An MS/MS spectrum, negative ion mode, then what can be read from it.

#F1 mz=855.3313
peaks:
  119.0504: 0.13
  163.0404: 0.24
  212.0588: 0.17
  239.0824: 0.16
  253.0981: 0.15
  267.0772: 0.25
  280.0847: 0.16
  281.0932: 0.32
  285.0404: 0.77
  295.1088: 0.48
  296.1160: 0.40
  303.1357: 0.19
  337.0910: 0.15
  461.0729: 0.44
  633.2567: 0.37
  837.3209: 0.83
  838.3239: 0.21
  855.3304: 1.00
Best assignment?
Mass differences fit H2O to 837.3209. No confident formula. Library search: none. CE 27.5.

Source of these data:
Study organism: Biancaea decapetala
Mass spectrometer: Q Exactive
Data set: Reference metabolome of Biancaea decapetala, several tissues, redundant spectra removed
